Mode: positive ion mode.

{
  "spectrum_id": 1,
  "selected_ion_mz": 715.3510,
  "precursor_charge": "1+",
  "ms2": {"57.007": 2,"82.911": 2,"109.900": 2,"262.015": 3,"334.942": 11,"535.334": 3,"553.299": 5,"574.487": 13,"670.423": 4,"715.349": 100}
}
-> Tentative composition C33H56NaO15+. Another ion of the same compound would help confirm this. RT = 385 s

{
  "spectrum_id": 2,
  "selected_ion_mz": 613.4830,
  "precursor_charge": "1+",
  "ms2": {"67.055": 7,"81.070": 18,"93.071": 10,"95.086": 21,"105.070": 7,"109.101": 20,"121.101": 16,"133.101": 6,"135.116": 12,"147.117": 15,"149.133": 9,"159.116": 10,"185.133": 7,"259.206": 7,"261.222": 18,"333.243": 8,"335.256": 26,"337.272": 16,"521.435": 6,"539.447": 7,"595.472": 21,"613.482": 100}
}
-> Ion formula C39H65O5+; adduct and structure open. Class: Glycerolipids. (p = 1.00). RT = 380 s.
Assigned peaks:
67.055 C5H7+
81.070 C6H9+
93.071 C7H9+
95.086 C7H11+
105.070 C8H9+
109.101 C8H13+
121.101 C9H13+
133.101 C10H13+
135.116 C10H15+
147.117 C11H15+
149.133 C11H17+
159.116 C12H15+
185.133 C14H17+
259.206 C18H27O+
261.222 C18H29O+
333.243 C21H33O3+
337.272 C21H37O3+
521.435 C36H57O2+ (C3H8O3 lost)
539.447 C36H59O3+ (C3H6O2 lost)
595.472 C39H63O4+ (H2O lost)
613.482 C39H65O5+ (precursor)

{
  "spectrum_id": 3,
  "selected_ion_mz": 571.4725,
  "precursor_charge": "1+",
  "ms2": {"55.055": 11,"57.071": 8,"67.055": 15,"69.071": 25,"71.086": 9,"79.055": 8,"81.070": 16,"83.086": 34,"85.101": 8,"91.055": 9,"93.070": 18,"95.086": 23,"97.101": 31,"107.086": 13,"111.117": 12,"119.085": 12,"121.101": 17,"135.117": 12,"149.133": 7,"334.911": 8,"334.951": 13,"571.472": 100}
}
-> Tentative composition C37H63O4+. RT = 393 s.
Assigned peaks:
55.055 C4H7+
57.071 C4H9+
67.055 C5H7+
69.071 C5H9+
71.086 C5H11+
79.055 C6H7+
81.070 C6H9+
83.086 C6H11+
85.101 C6H13+
91.055 C7H7+
93.070 C7H9+
95.086 C7H11+
97.101 C7H13+
107.086 C8H11+
111.117 C8H15+
119.085 C9H11+
121.101 C9H13+
135.117 C10H15+
149.133 C11H17+
571.472 C37H63O4+ (precursor)

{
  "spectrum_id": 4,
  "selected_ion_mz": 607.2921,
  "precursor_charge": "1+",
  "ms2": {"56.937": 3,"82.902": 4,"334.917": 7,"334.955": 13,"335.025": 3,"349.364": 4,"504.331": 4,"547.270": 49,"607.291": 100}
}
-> Tentative composition C32H45O11+. What was isolated is the M+2 isotope of that ion. RT = 378 s

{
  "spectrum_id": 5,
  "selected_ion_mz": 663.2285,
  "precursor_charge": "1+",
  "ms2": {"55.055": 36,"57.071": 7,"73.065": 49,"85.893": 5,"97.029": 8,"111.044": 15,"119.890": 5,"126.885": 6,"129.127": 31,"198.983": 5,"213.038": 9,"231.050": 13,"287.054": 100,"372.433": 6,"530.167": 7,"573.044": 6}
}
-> Likely formula C32H38O15 ([M+H]+, ion C32H39O15+). Class: Flavonoids. (p = 0.84). RT = 401 s.
Assigned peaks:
55.055 C4H7+
57.071 C4H9+
73.065 C4H9O+
97.029 C5H5O2+
111.044 C6H7O2+
129.127 C8H17O+
231.050 C9H11O7+
287.054 C15H11O6+

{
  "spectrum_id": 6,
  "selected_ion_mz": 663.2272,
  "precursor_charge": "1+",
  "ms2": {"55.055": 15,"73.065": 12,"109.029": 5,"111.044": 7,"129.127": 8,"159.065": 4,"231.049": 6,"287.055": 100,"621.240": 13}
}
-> Likely formula C32H38O15 ([M+H]+, ion C32H39O15+). Class: Flavonoids. (p = 0.85). RT = 389 s.
Assigned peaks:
55.055 C4H7+
73.065 C4H9O+
109.029 C6H5O2+
111.044 C6H7O2+
129.127 C8H17O+
159.065 C7H11O4+
287.055 C15H11O6+

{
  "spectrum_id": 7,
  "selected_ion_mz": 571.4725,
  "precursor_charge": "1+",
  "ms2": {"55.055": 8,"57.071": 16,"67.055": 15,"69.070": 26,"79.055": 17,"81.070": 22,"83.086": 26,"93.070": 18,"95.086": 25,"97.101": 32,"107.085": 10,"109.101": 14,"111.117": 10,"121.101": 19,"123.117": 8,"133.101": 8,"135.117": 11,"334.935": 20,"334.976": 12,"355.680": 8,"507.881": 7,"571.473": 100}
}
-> Tentative composition C37H63O4+. RT = 388 s.
Assigned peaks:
55.055 C4H7+
57.071 C4H9+
67.055 C5H7+
69.070 C5H9+
79.055 C6H7+
81.070 C6H9+
83.086 C6H11+
93.070 C7H9+
95.086 C7H11+
97.101 C7H13+
107.085 C8H11+
109.101 C8H13+
111.117 C8H15+
121.101 C9H13+
123.117 C9H15+
133.101 C10H13+
135.117 C10H15+
571.473 C37H63O4+ (precursor)

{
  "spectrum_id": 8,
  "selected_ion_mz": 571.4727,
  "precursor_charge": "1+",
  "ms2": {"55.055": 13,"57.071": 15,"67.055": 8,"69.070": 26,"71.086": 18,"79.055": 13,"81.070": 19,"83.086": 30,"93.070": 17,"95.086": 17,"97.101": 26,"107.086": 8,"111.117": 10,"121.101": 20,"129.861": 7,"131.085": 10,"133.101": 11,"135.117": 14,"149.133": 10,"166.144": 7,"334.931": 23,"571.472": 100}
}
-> Tentative composition C37H63O4+. RT = 384 s.
Assigned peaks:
55.055 C4H7+
57.071 C4H9+
67.055 C5H7+
69.070 C5H9+
71.086 C5H11+
79.055 C6H7+
81.070 C6H9+
83.086 C6H11+
93.070 C7H9+
95.086 C7H11+
97.101 C7H13+
107.086 C8H11+
111.117 C8H15+
121.101 C9H13+
131.085 C10H11+
133.101 C10H13+
135.117 C10H15+
149.133 C11H17+
571.472 C37H63O4+ (precursor)

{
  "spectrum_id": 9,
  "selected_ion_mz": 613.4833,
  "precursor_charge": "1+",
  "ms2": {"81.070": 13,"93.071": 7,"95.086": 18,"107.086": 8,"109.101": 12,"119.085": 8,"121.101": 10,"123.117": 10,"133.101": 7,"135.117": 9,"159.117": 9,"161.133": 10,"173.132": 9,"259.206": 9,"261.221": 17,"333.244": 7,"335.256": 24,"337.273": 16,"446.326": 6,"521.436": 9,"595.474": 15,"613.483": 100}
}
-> Ion formula C39H65O5+; adduct and structure open. Class: Glycerolipids. (p = 1.00). RT = 383 s.
Assigned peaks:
81.070 C6H9+
93.071 C7H9+
95.086 C7H11+
107.086 C8H11+
109.101 C8H13+
119.085 C9H11+
121.101 C9H13+
123.117 C9H15+
133.101 C10H13+
135.117 C10H15+
159.117 C12H15+
161.133 C12H17+
173.132 C13H17+
259.206 C18H27O+
261.221 C18H29O+
333.244 C21H33O3+
337.273 C21H37O3+
521.436 C36H57O2+ (C3H8O3 lost)
595.474 C39H63O4+ (H2O lost)
613.483 C39H65O5+ (precursor)

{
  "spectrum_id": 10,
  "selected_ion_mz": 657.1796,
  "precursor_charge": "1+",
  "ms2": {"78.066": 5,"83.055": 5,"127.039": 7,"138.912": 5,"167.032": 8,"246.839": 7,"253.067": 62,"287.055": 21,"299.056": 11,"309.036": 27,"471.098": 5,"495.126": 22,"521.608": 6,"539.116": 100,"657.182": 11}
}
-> Tentative composition C30H34NaO15+. (p = 0.55). RT = 390 s.
Assigned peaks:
127.039 C6H7O3+
167.032 C6H8NaO4+
253.067 C10H14NaO6+
287.055 C15H11O6+
299.056 C16H11O6+
309.036 C15H10NaO6+
495.126 C24H24NaO10+
539.116 C25H24NaO12+
657.182 C30H34NaO15+ (precursor)

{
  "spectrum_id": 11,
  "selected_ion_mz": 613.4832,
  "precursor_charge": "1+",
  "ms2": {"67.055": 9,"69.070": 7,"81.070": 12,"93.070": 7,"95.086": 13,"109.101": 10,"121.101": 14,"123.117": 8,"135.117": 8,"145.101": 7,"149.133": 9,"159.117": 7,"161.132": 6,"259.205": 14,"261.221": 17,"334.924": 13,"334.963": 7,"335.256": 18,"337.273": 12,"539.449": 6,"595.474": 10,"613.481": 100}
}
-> Ion formula C39H65O5+; adduct and structure open. Class: Glycerolipids. (p = 1.00). RT = 383 s.
Assigned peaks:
67.055 C5H7+
69.070 C5H9+
81.070 C6H9+
93.070 C7H9+
95.086 C7H11+
109.101 C8H13+
121.101 C9H13+
123.117 C9H15+
135.117 C10H15+
145.101 C11H13+
149.133 C11H17+
159.117 C12H15+
161.132 C12H17+
259.205 C18H27O+
261.221 C18H29O+
337.273 C21H37O3+
595.474 C39H63O4+ (H2O lost)
613.481 C39H65O5+ (precursor)

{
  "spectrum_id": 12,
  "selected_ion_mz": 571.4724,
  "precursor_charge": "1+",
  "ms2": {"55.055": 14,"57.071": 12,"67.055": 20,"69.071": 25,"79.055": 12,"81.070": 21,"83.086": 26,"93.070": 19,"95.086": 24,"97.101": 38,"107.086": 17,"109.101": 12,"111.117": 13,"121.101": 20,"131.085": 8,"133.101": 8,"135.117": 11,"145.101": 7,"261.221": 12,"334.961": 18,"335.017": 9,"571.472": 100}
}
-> Tentative composition C37H63O4+. RT = 401 s.
Assigned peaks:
55.055 C4H7+
57.071 C4H9+
67.055 C5H7+
69.071 C5H9+
79.055 C6H7+
81.070 C6H9+
83.086 C6H11+
93.070 C7H9+
95.086 C7H11+
97.101 C7H13+
107.086 C8H11+
109.101 C8H13+
111.117 C8H15+
121.101 C9H13+
131.085 C10H11+
133.101 C10H13+
135.117 C10H15+
145.101 C11H13+
261.221 C18H29O+
571.472 C37H63O4+ (precursor)

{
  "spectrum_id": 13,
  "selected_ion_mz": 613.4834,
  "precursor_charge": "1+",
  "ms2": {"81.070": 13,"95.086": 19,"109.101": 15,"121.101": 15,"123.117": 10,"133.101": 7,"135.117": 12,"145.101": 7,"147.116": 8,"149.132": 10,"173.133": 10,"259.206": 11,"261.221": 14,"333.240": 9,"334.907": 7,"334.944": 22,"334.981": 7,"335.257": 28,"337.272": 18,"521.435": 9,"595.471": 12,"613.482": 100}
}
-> Ion formula C39H65O5+; adduct and structure open. Class: Glycerolipids. (p = 0.97). RT = 382 s.
Assigned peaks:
81.070 C6H9+
95.086 C7H11+
109.101 C8H13+
121.101 C9H13+
123.117 C9H15+
133.101 C10H13+
135.117 C10H15+
145.101 C11H13+
147.116 C11H15+
149.132 C11H17+
173.133 C13H17+
259.206 C18H27O+
261.221 C18H29O+
337.272 C21H37O3+
521.435 C36H57O2+ (C3H8O3 lost)
595.471 C39H63O4+ (H2O lost)
613.482 C39H65O5+ (precursor)

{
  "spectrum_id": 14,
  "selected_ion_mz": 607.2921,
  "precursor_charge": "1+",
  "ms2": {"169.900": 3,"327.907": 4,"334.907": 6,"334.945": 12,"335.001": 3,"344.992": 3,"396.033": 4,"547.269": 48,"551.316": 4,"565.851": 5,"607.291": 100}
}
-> Tentative composition C32H45O11+. What was isolated is the M+2 isotope of that ion. RT = 377 s

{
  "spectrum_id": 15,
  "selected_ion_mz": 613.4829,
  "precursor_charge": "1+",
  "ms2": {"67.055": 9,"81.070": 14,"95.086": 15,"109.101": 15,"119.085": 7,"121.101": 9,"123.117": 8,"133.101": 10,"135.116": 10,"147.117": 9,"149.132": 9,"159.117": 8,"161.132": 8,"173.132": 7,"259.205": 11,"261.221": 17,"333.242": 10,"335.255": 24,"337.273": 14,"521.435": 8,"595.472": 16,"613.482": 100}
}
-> Ion formula C39H65O5+; adduct and structure open. Class: Glycerolipids. (p = 1.00). RT = 397 s.
Assigned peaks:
67.055 C5H7+
81.070 C6H9+
95.086 C7H11+
109.101 C8H13+
119.085 C9H11+
121.101 C9H13+
123.117 C9H15+
133.101 C10H13+
135.116 C10H15+
147.117 C11H15+
149.132 C11H17+
159.117 C12H15+
161.132 C12H17+
173.132 C13H17+
259.205 C18H27O+
261.221 C18H29O+
333.242 C21H33O3+
337.273 C21H37O3+
521.435 C36H57O2+ (C3H8O3 lost)
595.472 C39H63O4+ (H2O lost)
613.482 C39H65O5+ (precursor)

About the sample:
Organism: Dryopteris
Mass spectrometer: Orbitrap Fusion
Study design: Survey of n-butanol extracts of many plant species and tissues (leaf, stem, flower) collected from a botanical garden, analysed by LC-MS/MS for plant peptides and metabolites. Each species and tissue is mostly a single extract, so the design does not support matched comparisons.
Setting: botanical garden, adult live plants
Material: leaf
Dataset: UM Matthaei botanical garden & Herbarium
